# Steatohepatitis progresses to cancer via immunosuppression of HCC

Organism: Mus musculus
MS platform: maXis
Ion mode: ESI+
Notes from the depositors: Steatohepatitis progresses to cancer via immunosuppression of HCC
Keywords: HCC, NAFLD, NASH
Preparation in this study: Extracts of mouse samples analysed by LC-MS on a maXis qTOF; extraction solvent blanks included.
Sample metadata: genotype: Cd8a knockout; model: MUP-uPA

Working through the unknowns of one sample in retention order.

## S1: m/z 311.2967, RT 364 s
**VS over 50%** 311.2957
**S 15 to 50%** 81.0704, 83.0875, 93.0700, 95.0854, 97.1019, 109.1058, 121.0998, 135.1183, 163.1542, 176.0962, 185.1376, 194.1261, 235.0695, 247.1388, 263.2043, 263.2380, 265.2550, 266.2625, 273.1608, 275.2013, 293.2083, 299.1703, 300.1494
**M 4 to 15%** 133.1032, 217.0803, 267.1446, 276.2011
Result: Tentative composition C20H39O2+. A better scan would help confirm this. Some main peaks are unassigned, so the spectrum may be mixed.

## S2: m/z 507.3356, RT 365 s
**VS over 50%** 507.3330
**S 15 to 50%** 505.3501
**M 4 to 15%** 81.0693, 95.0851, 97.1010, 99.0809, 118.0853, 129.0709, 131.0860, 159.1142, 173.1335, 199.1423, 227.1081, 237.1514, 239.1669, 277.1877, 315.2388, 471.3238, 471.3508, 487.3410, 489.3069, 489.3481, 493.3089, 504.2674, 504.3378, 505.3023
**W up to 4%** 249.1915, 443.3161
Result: Neutral losses: CH2O2 + H2O to 443.3161. By mass alone: 131.0860 C10H11+, 118.0853 C5H12NO2+, 97.1010 C7H13+. No confident formula. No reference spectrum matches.

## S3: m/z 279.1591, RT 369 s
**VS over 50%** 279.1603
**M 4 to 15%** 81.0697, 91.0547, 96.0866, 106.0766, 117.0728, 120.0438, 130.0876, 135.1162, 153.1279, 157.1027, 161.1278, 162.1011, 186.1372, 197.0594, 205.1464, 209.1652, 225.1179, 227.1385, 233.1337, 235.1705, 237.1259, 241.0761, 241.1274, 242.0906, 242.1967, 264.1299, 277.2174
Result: Tentative composition C16H23O4+. A better scan would help confirm this.

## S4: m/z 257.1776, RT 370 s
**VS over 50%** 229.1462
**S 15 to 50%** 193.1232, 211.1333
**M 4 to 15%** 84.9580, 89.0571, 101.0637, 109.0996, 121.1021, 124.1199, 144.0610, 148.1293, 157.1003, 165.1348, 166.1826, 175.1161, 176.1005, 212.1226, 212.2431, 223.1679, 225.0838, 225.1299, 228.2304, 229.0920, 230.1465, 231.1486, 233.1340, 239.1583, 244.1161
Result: Tentative composition C14H25O4+. A better scan would help confirm this. Some main peaks are unassigned, so the spectrum may be mixed.

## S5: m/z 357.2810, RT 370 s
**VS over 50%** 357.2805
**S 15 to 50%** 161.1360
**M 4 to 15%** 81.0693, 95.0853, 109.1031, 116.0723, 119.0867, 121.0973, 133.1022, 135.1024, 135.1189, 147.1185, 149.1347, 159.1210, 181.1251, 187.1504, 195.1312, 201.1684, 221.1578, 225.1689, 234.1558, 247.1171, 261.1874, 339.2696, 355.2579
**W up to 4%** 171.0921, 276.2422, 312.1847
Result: Tentative composition C24H37O2+.

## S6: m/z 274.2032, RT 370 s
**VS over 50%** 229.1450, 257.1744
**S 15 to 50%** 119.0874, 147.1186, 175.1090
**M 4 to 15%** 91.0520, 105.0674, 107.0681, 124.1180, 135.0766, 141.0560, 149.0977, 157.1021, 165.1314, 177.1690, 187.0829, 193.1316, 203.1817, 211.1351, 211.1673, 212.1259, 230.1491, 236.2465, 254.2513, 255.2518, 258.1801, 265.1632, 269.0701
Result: Tentative composition C14H28NO4+. A better scan would help confirm this. (p = 0.83).
Annotated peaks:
- m/z 141.0560 C7H9O3+
- m/z 149.0977 C10H13O+
- m/z 157.1021 C12H13+
- m/z 211.1673 C13H23O2+ (loss of CH5NO2)
- m/z 212.1259 C11H18NO3+ (loss of C3H10O)
- m/z 229.1450 C12H21O4+ (loss of C2H7N)
- m/z 257.1744 C14H25O4+ (loss of NH3)

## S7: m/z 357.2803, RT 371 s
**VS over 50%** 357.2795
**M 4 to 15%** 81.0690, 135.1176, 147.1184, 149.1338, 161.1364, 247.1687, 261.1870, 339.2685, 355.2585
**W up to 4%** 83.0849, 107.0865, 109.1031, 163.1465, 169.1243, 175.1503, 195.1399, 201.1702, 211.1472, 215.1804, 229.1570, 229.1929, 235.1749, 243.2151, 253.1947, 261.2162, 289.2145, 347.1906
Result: Tentative composition C24H37O2+. (p = 0.84).
Annotated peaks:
- m/z 81.0690 C6H9+
- m/z 83.0849 C6H11+
- m/z 107.0865 C8H11+
- m/z 135.1176 C10H15+
- m/z 147.1184 C11H15+
- m/z 149.1338 C11H17+
- m/z 163.1465 C12H19+
- m/z 211.1472 C16H19+
- m/z 215.1804 C16H23+
- m/z 229.1570 C16H21O+
- m/z 229.1929 C17H25+
- m/z 247.1687 C16H23O2+
- m/z 253.1947 C19H25+
- m/z 261.1870 C17H25O2+ (loss of C7H12)
- m/z 289.2145 C19H29O2+ (loss of C5H8)
- m/z 339.2685 C24H35O+ (loss of H2O)
- m/z 357.2795 C24H37O2+ (precursor)

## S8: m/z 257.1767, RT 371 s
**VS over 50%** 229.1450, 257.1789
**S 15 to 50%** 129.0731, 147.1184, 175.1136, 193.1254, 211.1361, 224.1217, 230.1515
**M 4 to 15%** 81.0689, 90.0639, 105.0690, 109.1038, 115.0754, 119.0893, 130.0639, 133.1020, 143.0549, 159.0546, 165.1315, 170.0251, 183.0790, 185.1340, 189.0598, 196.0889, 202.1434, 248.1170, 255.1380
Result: Neutral losses: C2H4 to 229.1450, C2H6O to 211.1361. No confident formula. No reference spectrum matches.

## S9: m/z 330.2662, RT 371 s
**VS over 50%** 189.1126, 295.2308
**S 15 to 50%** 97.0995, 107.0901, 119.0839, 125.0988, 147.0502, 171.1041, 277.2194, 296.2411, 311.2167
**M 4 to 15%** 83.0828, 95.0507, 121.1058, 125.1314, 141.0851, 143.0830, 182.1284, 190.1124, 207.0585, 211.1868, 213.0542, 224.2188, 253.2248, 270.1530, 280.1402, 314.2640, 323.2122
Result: Ion formula C18H36NO4+; adduct and structure open. A better scan would help confirm this. Some main peaks are unassigned, so the spectrum may be mixed.

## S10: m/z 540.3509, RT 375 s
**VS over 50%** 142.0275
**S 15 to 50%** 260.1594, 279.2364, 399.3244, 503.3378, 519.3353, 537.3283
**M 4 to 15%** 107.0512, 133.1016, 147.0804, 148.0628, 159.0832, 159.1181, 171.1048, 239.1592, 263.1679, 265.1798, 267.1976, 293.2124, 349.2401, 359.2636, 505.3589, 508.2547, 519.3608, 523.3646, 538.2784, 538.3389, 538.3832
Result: By mass alone: 133.1016 C10H13+. No confident formula. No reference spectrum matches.

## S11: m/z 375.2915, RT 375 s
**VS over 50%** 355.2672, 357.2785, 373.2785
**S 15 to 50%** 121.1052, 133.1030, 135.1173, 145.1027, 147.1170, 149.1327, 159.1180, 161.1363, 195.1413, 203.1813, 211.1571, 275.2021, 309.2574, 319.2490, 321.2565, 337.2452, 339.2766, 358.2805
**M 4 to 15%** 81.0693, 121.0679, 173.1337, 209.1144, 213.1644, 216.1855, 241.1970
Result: Tentative composition C24H39O3+. Class: Steroids and steroid derivatives. (p = 0.86).
Annotated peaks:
- m/z 81.0693 C6H9+
- m/z 135.1173 C10H15+
- m/z 145.1027 C11H13+
- m/z 147.1170 C11H15+
- m/z 149.1327 C11H17+
- m/z 159.1180 C12H15+
- m/z 173.1337 C13H17+
- m/z 203.1813 C15H23+
- m/z 213.1644 C16H21+
- m/z 241.1970 C18H25+
- m/z 275.2021 C18H27O2+
- m/z 309.2574 C23H33+ (loss of CH6O3)
- m/z 321.2565 C24H33+ (loss of 3 H2O)
- m/z 357.2785 C24H37O2+ (loss of H2O)

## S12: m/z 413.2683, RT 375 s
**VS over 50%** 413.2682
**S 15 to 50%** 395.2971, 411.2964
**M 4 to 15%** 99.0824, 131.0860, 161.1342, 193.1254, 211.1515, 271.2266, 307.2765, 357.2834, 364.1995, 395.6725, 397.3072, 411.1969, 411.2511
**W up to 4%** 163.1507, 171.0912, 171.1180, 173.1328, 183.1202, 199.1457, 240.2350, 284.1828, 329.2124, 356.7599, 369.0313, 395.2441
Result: Tentative composition C24H38NaO4+. A better scan would help confirm this.

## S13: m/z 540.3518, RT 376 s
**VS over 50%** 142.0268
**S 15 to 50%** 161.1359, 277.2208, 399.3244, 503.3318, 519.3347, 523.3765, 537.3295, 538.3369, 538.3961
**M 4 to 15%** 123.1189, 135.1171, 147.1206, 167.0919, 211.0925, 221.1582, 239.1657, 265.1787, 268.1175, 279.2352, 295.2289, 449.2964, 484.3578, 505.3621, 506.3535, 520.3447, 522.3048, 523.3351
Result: Neutral losses: HF to 520.3447. By mass alone: 135.1171 C10H15+. No confident formula. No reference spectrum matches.

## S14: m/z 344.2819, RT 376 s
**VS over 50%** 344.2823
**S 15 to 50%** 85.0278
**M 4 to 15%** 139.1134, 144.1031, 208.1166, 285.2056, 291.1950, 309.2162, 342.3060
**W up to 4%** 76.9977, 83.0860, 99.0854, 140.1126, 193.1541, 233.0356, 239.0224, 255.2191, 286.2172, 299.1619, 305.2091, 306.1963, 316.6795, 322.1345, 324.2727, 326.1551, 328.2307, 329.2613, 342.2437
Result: Ion formula C19H38NO4+; adduct and structure open. A better scan would help confirm this. (p = 0.96).
Annotated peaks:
- m/z 83.0860 C6H11+
- m/z 85.0278 C4H5O2+
- m/z 144.1031 C7H14NO2+
- m/z 285.2056 C16H29O4+ (loss of C3H9N)
- m/z 344.2823 C19H38NO4+ (precursor)

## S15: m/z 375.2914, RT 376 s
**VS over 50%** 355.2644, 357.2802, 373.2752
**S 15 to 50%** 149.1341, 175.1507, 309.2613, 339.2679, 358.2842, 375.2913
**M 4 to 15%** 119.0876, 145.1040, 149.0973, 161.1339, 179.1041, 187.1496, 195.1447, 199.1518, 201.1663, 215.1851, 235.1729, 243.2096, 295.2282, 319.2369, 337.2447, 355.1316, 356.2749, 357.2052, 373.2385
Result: Tentative composition C24H39O3+.

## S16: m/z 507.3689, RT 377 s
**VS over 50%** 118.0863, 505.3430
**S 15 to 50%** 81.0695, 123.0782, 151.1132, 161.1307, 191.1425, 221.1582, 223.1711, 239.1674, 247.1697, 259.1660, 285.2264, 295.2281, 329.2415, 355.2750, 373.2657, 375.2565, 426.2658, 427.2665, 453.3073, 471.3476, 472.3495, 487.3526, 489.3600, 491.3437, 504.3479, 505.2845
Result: Tentative composition C30H51O6+.

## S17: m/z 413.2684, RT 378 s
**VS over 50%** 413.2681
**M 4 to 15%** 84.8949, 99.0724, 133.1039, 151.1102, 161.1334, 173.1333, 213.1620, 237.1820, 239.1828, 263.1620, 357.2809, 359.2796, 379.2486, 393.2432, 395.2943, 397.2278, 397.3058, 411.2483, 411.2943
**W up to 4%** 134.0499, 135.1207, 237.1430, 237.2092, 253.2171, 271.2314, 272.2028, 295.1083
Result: Tentative composition C24H38NaO4+. A better scan would help confirm this.

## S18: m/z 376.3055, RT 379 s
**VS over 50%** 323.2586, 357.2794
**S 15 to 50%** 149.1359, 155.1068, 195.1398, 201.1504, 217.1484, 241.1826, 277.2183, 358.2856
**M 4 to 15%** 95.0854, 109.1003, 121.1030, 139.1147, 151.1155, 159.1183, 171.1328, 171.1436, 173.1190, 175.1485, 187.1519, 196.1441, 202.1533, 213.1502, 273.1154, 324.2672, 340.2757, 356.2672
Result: Ion formula C20H42NO5+; adduct and structure open. Some main peaks are unassigned, so the spectrum may be mixed.

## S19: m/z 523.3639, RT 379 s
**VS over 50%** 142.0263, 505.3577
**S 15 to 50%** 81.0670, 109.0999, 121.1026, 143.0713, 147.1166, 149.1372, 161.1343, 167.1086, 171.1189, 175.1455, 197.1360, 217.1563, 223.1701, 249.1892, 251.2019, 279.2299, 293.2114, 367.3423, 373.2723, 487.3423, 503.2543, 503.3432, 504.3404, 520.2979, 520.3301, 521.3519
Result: Neutral losses: 2 H2O to 487.3423. By mass alone: 121.1026 C9H13+. No confident formula. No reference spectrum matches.
